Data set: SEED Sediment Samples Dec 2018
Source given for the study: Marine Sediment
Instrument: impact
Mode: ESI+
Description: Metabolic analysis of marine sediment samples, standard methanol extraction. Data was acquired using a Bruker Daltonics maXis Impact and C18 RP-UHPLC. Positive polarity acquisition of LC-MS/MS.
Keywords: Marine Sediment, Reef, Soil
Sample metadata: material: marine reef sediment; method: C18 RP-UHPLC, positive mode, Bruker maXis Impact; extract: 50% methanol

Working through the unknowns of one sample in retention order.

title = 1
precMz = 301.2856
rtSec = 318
95.086 : 4 [C7H11+]
183.175 : 13 [C12H23O+]
240.232 : 100 [C15H30NO+ (C2H7NO lost)]
241.237 : 18
$$$$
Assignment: Likely lauramidopropyl dimethylamine oxide, CCCCCCCCCCCC(=O)NCCC[N+](C)(C)[O-] or a close isomer (C17H36N2O2, [M+H]+). Class: Fatty Acyls.
Possible structures for C17H36N2O2 [M+H]+ (probability): lauramidopropyl dimethylamine oxide, CCCCCCCCCCCC(=O)NCCC[N+](C)(C)[O-] (76%) | other (24%)

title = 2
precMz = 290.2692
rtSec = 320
88.075 : 19 [C4H10NO+]
118.086 : 8 [C5H12NO2+]
122.080 : 8 [C4H12NO3+]
242.248 : 100 [C15H32NO+ (CH4O2 lost)]
243.251 : 19
290.269 : 38 [precursor]
$$$$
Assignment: Ion C16H36NO3+, likely [M+H]+ of C16H35NO3; structure open. Class: Organonitrogen compounds.
Possible structures for C16H35NO3 [M+H]+ (probability): N,N-bis(2-hydroxyethyl)dodecan-1-amine oxide, CCCCCCCCCCCC[N+]([O-])(CCO)CCO (46%) | other (54%)

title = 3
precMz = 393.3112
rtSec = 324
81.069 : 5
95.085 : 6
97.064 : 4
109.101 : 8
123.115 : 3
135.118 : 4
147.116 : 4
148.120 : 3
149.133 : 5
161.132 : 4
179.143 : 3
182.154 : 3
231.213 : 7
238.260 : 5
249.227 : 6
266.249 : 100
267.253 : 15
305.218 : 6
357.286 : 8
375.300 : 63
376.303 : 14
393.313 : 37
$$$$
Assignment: Composition C23H41N2O3+; not identified further.

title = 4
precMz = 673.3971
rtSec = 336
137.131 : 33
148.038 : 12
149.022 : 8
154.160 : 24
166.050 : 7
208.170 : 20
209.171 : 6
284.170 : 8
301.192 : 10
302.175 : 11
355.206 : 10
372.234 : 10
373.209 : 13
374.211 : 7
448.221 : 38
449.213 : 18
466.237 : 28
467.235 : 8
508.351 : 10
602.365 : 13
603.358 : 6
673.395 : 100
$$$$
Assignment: Best ion formula, uncertain: C39H53N4O6+.

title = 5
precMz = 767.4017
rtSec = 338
137.132 : 27 [C10H17+]
154.158 : 11 [C10H20N+]
166.048 : 8
284.165 : 18
285.170 : 6
301.192 : 10
302.177 : 10 [C21H22N2+•]
437.316 : 9 [C28H41N2O2+]
448.224 : 47
449.215 : 32
450.213 : 6 [C23H32NO8+]
454.341 : 6 [C28H44N3O2+]
466.235 : 14
467.233 : 7 [C30H31N2O3+]
478.234 : 13 [C27H32N3O5+]
584.351 : 15 [C41H46NO2+]
585.350 : 7
601.373 : 5
602.360 : 75
603.361 : 33
604.368 : 8 [C43H46N3+]
767.402 : 100 [precursor]
$$$$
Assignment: Ion C44H55N4O8+, likely [M+H]+ of C44H54N4O8; structure open.

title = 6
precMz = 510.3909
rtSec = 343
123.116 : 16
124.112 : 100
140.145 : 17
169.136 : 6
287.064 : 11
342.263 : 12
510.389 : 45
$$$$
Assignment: By mass alone: 124.112 C8H14N+, 123.116 C9H15+. Candidate ion formulas, none certain: C28H52N3O5+ (score 0.22, explains 64%).

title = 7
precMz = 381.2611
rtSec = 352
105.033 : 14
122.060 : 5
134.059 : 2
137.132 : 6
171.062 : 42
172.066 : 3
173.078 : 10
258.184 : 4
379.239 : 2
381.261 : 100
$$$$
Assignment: By mass alone: 137.132 C10H17+, 122.060 C7H8NO+. Candidate ion formulas, none certain: C20H38NaO5+ (score 0.13, explains 59%).

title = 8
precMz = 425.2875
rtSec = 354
171.062 : 5 [C6H12NaO4+]
173.078 : 3 [C6H14NaO4+]
215.089 : 61 [C8H16NaO5+]
216.092 : 7
217.103 : 10
425.287 : 100 [precursor]
$$$$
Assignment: Ion C22H42NaO6+, likely [M+Na]+ of C22H42O6; structure open.

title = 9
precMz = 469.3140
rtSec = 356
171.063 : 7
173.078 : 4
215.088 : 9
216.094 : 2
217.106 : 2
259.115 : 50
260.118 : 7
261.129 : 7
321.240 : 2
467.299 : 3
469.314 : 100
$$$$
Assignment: Candidate ion formulas, none certain: C24H46NaO7+ (score 0.49, explains 64%).

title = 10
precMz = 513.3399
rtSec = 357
171.063 : 4 [C6H12NaO4+]
173.081 : 7 [C8H13O4+]
215.089 : 14 [C8H16NaO5+]
216.092 : 2
217.105 : 4 [C8H18NaO5+]
259.115 : 13 [C10H20NaO6+]
260.119 : 2
287.060 : 3
303.142 : 27 [C12H24NaO7+]
304.141 : 3
311.126 : 1
349.026 : 2
363.248 : 2
365.268 : 3
409.300 : 2
511.325 : 16
513.340 : 100 [precursor]
$$$$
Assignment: Ion C26H50NaO8+, likely [M+Na]+ of C26H50O8; structure open.

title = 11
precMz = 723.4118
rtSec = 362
105.033 : 18 [C7H5O+]
122.059 : 7 [C7H8NO+]
134.060 : 8 [C8H8NO+]
137.132 : 26 [C10H17+]
148.038 : 7
149.022 : 7 [C8H5O3+]
154.159 : 35 [C10H20N+]
258.185 : 38 [C17H24NO+]
284.165 : 10
301.191 : 14 [C18H25N2O2+]
302.176 : 16
405.217 : 18 [C25H29N2O3+]
406.223 : 6
422.243 : 12 [C25H32N3O3+]
423.247 : 6
448.225 : 21
449.213 : 15
466.233 : 25 [C26H32N3O5+]
467.240 : 8 [C26H33N3O5+•]
602.359 : 15 [C36H48N3O5+]
603.363 : 6
723.412 : 100 [precursor]
$$$$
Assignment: Ion C43H55N4O6+, likely [M+H]+ of C43H54N4O6; structure open.

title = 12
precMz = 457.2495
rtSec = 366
413.185 : 10 [C26H25N2O3+ (C3H8 lost)]
414.190 : 3
415.193 : 1
427.200 : 1 [C27H27N2O3+ (C2H6 lost)]
428.203 : 1
457.250 : 100 [precursor]
$$$$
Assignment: Composition C29H33N2O3+; not identified further. Class: Benzopyrans.
Possible structures (probability): CCN(CC)c1ccc2c(-c3ccccc3C(=O)OC)c3ccc(=[N+](CC)CC)cc-3oc2c1 as [M]+ (26%) | CCN(CC)c1ccc2c(c1)Oc1cc(N(CC)CC)ccc1C21OC(=O)c2cc(C)ccc21 as [M+H]+ (4%) | other (70%)

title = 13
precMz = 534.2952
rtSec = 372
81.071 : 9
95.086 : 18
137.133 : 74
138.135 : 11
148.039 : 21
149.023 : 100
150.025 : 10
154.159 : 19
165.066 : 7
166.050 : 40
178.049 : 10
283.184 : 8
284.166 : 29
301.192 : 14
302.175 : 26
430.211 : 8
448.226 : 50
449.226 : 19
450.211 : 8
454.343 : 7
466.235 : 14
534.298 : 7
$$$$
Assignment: By mass alone: 154.159 C10H20N+, 137.133 C10H17+.

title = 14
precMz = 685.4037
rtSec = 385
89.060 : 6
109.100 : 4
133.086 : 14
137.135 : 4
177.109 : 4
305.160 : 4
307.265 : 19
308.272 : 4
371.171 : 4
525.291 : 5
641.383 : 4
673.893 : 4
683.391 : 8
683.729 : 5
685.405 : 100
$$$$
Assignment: By mass alone: 133.086 C6H13O3+, 89.060 C4H9O2+.

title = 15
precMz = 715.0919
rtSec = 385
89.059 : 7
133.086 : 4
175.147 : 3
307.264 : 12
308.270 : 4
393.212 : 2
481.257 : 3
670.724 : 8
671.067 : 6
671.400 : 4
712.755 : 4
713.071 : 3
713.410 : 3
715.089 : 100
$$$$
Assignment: By mass alone: 133.086 C6H13O3+, 89.059 C4H9O2+.

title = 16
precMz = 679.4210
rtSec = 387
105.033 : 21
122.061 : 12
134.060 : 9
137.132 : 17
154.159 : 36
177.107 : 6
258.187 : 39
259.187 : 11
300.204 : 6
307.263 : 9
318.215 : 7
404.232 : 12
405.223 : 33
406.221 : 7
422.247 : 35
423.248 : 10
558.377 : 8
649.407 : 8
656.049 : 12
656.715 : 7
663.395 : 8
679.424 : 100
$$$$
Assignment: Ion C42H55N4O4+, likely [M+H]+ of C42H54N4O4; structure open.

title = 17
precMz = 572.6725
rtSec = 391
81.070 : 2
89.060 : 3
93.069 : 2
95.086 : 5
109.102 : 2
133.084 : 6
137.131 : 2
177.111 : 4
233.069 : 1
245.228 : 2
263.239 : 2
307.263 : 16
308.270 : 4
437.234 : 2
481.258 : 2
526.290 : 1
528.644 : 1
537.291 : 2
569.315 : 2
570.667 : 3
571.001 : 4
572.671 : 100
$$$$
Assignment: By mass alone: 109.102 C8H13+, 89.060 C4H9O2+, 81.070 C6H9+.

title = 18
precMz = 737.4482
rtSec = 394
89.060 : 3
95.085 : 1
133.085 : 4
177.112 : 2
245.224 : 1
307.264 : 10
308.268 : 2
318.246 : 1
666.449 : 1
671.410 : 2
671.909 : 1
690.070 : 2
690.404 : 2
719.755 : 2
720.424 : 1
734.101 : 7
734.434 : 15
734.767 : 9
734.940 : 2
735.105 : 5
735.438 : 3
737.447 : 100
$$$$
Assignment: By mass alone: 133.085 C6H13O3+, 95.085 C7H11+, 89.060 C4H9O2+.

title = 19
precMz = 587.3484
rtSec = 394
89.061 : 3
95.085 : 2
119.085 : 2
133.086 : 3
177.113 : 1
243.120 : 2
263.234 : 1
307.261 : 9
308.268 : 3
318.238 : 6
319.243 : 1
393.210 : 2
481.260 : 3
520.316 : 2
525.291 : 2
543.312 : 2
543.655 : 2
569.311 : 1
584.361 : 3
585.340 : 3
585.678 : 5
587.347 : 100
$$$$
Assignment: By mass alone: 133.086 C6H13O3+, 95.085 C7H11+.

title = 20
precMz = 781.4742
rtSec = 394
89.058 : 1
93.070 : 1 [C7H9+]
133.085 : 4 [C6H13O3+]
177.111 : 2
307.264 : 12 [C20H35O2+]
308.268 : 3
646.049 : 1
715.433 : 1
715.934 : 3
764.115 : 1
778.121 : 1
778.459 : 3
778.798 : 2
778.966 : 2
779.134 : 1
779.457 : 1
781.472 : 100 [precursor]
$$$$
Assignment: Best ion formula, uncertain: C42H69O13+. A better scan would help confirm this.
Possible structures for C42H68O13 [M+H]+ (probability): Saikosaponin A, CC1OC(OC2CCC3(C)C(CCC4(C)C3C=CC35OCC6(CCC(C)(C)CC63)C(O)CC45C)C2(C)CO)C(O)C(OC2OC(CO)C(O)C(O)C2O)C1O (30%) | other (70%)

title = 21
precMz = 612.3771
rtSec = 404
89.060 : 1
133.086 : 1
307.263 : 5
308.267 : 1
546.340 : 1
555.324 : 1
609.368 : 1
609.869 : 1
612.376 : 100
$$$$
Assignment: By mass alone: 133.086 C6H13O3+, 89.060 C4H9O2+.

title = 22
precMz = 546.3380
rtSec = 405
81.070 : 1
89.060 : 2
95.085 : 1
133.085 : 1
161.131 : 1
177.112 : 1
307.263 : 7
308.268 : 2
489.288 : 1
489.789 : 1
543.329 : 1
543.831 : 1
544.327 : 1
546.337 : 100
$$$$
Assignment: By mass alone: 95.085 C7H11+, 89.060 C4H9O2+, 81.070 C6H9+.
